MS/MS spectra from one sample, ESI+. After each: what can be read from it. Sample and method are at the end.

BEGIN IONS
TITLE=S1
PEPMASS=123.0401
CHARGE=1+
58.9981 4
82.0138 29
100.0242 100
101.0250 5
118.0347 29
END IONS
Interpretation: Likely magnesium adduct ion: MgC4H7N2O+. RT 0.2 min.

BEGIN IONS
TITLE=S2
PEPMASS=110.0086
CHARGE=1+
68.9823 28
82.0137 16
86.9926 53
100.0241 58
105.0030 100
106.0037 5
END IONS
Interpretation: Likely magnesium adduct ion: MgC3H4NO2+. RT 0.2 min.

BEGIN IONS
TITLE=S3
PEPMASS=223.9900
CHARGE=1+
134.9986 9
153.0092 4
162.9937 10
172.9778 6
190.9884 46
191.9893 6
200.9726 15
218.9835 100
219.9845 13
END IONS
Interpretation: Likely metal adduct ion. RT 0.2 min.

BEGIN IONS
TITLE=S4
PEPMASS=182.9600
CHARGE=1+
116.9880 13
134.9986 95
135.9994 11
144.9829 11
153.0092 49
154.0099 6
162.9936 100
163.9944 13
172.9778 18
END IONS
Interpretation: Likely calcium adduct ion: CaC6H2NO2Na+. RT 0.2 min.

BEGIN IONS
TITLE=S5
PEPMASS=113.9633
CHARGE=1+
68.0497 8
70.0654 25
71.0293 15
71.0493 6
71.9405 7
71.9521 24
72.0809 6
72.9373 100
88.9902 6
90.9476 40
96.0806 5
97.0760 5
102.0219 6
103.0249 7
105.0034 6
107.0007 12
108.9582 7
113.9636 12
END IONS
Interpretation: Likely iron adduct ion: FeC2H4NO+. RT 0.2 min.

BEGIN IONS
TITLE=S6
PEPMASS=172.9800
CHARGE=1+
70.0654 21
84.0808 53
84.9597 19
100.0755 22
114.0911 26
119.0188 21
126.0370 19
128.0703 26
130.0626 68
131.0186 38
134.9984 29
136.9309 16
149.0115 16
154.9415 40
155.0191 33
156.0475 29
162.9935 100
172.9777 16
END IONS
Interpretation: Not annotated. RT 0.2 min.

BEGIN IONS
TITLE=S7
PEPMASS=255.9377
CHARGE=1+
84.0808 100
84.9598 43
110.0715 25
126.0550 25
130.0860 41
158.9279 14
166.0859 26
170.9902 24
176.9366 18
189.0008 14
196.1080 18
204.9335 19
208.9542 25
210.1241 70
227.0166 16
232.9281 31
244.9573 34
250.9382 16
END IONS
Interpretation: Likely inorganic or metal-containing ion. A better scan would help confirm this. RT 0.2 min.

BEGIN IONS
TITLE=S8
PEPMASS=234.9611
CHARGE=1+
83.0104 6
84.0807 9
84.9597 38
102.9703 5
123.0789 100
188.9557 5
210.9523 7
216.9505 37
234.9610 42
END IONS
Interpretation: Likely inorganic or metal-containing ion. A better scan would help confirm this. RT 0.3 min.

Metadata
Source: Mus musculus
Mass spectrometer: Q Exactive
Study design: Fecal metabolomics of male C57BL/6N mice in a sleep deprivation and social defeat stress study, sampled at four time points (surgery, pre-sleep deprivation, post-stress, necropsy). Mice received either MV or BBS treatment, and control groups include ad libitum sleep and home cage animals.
Sample metadata: strain: C57BL/6N; time: pre sleep deprivation; treatment: MV; latitude and longitude as deposited: 42.06 N, 87.67 W; material: stool; extract: methanol-water (1:1); method: C18 reverse phase, positive mode, Q Exactive; sleep: ad libitum
Study: ONR Primary - Stool
Accession: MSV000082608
